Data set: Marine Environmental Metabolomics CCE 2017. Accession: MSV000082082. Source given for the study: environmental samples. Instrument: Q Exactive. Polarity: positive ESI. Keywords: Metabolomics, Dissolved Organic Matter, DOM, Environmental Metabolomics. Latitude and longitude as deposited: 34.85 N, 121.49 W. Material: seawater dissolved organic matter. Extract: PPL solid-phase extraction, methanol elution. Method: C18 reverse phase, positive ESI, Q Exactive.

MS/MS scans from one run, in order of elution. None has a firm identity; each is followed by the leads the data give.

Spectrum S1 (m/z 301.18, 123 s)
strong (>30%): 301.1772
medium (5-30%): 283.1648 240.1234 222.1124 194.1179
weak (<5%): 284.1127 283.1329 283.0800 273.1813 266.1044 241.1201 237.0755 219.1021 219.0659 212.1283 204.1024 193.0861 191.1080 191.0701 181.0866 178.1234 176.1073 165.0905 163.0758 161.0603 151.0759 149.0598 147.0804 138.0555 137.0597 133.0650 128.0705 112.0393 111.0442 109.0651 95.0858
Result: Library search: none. No formula scored well. Small ions: 151.0759 C9H11O2+, 111.0442 C6H7O2+, 109.0651 C7H9O+, 95.0858 C7H11+.

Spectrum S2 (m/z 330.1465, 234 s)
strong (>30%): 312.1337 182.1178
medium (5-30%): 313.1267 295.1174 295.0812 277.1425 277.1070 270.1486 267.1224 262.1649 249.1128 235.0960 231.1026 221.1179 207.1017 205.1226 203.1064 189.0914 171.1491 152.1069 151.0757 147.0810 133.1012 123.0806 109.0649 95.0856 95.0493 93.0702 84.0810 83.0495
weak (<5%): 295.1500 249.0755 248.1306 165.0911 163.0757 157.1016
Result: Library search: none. No formula scored well. Small ions: 152.1069 C9H14NO+, 151.0757 C9H11O2+, 123.0806 C8H11O+, 109.0649 C7H9O+, 95.0856 C7H11+, 95.0493 C6H7O+, 93.0702 C7H9+, 84.0810 C5H10N+, 83.0495 C5H7O+.

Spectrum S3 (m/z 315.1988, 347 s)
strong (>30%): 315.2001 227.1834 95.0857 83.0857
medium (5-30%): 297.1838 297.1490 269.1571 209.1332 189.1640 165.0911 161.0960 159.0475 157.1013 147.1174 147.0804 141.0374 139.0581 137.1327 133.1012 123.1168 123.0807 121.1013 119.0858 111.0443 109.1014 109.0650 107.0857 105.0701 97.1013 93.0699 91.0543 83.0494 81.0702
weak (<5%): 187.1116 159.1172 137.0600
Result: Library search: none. No formula scored well. Small ions: 137.1327 C10H17+, 123.1168 C9H15+, 123.0807 C8H11O+, 121.1013 C9H13+, 111.0443 C6H7O2+, 109.1014 C8H13+, 109.0650 C7H9O+, 107.0857 C8H11+, 105.0701 C8H9+, 97.1013 C7H13+, 95.0857 C7H11+, 93.0699 C7H9+, 91.0543 C7H7+, 83.0857 C6H11+, 83.0494 C5H7O+, 81.0702 C6H9+.

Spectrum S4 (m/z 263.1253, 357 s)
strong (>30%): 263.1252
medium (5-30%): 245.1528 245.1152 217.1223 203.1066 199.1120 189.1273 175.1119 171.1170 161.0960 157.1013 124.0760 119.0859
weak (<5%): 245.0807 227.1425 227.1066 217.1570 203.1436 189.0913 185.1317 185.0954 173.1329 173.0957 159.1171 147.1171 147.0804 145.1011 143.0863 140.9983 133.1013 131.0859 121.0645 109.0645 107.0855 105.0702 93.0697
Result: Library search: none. No formula scored well. Small ions: 147.1171 C11H15+, 124.0760 C7H10NO+, 119.0859 C9H11+, 107.0855 C8H11+, 105.0702 C8H9+, 93.0697 C7H9+.

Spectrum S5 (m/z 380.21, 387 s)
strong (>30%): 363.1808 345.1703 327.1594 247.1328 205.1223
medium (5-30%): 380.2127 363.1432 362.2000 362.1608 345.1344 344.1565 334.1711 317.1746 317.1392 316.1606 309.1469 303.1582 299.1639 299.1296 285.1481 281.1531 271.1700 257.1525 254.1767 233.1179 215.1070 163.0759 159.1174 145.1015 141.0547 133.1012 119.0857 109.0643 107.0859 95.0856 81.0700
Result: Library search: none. No formula scored well. Small ions: 141.0547 C7H9O3+, 119.0857 C9H11+, 107.0859 C8H11+, 95.0856 C7H11+, 81.0700 C6H9+.

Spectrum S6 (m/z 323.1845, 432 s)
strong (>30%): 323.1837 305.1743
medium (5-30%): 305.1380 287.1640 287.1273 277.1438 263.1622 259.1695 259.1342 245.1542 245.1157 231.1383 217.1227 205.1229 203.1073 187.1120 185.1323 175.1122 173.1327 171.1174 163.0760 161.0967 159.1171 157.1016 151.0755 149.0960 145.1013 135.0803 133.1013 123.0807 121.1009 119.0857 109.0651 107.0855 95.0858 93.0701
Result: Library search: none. No formula scored well. Small ions: 173.1327 C13H17+, 171.1174 C13H15+, 149.0960 C10H13O+, 135.0803 C9H11O+, 123.0807 C8H11O+, 121.1009 C9H13+, 119.0857 C9H11+, 109.0651 C7H9O+, 107.0855 C8H11+, 95.0858 C7H11+, 93.0701 C7H9+.

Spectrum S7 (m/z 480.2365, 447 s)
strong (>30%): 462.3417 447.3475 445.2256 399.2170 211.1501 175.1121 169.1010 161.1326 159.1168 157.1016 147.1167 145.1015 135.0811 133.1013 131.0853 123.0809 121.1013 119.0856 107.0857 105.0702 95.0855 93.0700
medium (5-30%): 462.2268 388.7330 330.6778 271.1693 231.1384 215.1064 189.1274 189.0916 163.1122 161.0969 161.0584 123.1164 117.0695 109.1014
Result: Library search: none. No formula scored well. Small ions: 169.1010 C13H13+, 163.1122 C11H15O+, 161.1326 C12H17+, 147.1167 C11H15+, 135.0811 C9H11O+, 131.0853 C10H11+, 123.1164 C9H15+, 123.0809 C8H11O+, 121.1013 C9H13+, 119.0856 C9H11+, 117.0695 C9H9+, 109.1014 C8H13+, 107.0857 C8H11+, 105.0702 C8H9+, 95.0855 C7H11+, 93.0700 C7H9+.

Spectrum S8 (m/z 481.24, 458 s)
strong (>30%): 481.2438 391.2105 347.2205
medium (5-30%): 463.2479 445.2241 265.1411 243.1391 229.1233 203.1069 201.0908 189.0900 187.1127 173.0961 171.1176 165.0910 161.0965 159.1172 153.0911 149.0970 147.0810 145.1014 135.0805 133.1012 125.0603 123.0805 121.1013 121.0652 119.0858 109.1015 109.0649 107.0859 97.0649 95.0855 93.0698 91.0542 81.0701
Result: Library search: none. No formula scored well. Small ions: 171.1176 C13H15+, 149.0970 C10H13O+, 135.0805 C9H11O+, 125.0603 C7H9O2+, 123.0805 C8H11O+, 121.1013 C9H13+, 121.0652 C8H9O+, 119.0858 C9H11+, 109.1015 C8H13+, 109.0649 C7H9O+, 107.0859 C8H11+, 97.0649 C6H9O+, 95.0855 C7H11+, 93.0698 C7H9+, 91.0542 C7H7+, 81.0701 C6H9+.

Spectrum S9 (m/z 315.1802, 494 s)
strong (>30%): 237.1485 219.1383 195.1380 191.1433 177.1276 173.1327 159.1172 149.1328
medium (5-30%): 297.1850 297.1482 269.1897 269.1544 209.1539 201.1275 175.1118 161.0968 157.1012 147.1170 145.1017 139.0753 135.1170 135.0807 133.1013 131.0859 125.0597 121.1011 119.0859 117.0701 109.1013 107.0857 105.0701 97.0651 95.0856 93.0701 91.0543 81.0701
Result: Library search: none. No formula scored well. Small ions: 149.1328 C11H17+, 147.1170 C11H15+, 135.1170 C10H15+, 135.0807 C9H11O+, 125.0597 C7H9O2+, 121.1011 C9H13+, 119.0859 C9H11+, 109.1013 C8H13+, 107.0857 C8H11+, 105.0701 C8H9+, 97.0651 C6H9O+, 95.0856 C7H11+, 93.0701 C7H9+, 91.0543 C7H7+, 81.0701 C6H9+.

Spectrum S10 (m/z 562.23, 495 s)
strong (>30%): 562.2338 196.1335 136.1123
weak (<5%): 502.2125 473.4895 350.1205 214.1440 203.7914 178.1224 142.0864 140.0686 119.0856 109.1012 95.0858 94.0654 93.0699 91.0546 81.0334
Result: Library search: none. No formula scored well. Small ions: 136.1123 C9H14N+.

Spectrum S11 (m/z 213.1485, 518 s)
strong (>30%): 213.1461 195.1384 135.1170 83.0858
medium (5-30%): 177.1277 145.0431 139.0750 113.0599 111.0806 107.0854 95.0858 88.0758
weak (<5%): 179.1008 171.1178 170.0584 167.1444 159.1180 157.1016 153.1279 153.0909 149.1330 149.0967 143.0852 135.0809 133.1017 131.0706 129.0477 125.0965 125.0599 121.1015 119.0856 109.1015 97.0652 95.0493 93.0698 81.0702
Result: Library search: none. No formula scored well. Small ions: 135.1170 C10H15+, 113.0599 C6H9O2+, 111.0806 C7H11O+, 107.0854 C8H11+, 95.0858 C7H11+, 83.0858 C6H11+.

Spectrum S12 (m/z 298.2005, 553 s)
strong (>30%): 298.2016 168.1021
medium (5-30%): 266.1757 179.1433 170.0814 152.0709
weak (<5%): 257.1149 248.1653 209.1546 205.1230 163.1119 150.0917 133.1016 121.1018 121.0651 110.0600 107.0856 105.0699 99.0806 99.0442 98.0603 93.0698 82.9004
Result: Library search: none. No formula scored well. Small ions: 170.0814 C8H12NO3+, 152.0709 C8H10NO2+, 150.0917 C9H12NO+.

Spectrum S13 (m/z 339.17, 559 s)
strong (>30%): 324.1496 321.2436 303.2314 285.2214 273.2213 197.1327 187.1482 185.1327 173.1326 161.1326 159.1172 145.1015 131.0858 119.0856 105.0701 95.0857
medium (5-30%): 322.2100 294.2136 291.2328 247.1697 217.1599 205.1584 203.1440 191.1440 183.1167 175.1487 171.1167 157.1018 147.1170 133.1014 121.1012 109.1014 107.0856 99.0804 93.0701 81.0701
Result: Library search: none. No formula scored well. Small ions: 173.1326 C13H17+, 171.1167 C13H15+, 161.1326 C12H17+, 147.1170 C11H15+, 131.0858 C10H11+, 121.1012 C9H13+, 119.0856 C9H11+, 109.1014 C8H13+, 107.0856 C8H11+, 105.0701 C8H9+, 99.0804 C6H11O+, 95.0857 C7H11+, 93.0701 C7H9+, 81.0701 C6H9+.

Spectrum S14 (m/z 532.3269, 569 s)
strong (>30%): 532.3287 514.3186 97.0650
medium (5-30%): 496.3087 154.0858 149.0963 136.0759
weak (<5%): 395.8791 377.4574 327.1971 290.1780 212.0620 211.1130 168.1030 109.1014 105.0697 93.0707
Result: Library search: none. No formula scored well. Small ions: 149.0963 C10H13O+, 136.0759 C8H10NO+, 109.1014 C8H13+, 105.0697 C8H9+, 97.0650 C6H9O+, 93.0707 C7H9+.

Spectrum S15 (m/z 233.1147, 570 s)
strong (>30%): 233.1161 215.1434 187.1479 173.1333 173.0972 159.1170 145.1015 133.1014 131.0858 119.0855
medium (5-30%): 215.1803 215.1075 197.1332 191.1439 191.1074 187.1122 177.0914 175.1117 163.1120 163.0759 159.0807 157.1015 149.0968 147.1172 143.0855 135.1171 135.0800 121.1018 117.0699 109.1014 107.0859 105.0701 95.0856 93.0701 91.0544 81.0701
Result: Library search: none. No formula scored well. Small ions: 163.1120 C11H15O+, 149.0968 C10H13O+, 147.1172 C11H15+, 135.1171 C10H15+, 121.1018 C9H13+, 119.0855 C9H11+, 109.1014 C8H13+, 107.0859 C8H11+, 105.0701 C8H9+, 95.0856 C7H11+, 93.0701 C7H9+, 91.0544 C7H7+, 81.0701 C6H9+. Often a marker: 91.0544 (benzyl or tropylium); isomers are possible.

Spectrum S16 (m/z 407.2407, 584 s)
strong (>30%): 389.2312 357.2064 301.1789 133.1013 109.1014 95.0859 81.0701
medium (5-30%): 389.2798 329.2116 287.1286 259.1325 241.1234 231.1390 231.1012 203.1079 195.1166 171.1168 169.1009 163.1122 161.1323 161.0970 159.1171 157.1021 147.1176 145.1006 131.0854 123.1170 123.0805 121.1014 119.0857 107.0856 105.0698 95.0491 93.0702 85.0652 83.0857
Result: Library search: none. No formula scored well. Small ions: 171.1168 C13H15+, 169.1009 C13H13+, 163.1122 C11H15O+, 161.1323 C12H17+, 147.1176 C11H15+, 131.0854 C10H11+, 123.1170 C9H15+, 123.0805 C8H11O+, 121.1014 C9H13+, 119.0857 C9H11+, 109.1014 C8H13+, 107.0856 C8H11+, 105.0698 C8H9+, 95.0859 C7H11+, 95.0491 C6H7O+, 93.0702 C7H9+, 85.0652 C5H9O+, 83.0857 C6H11+, 81.0701 C6H9+.
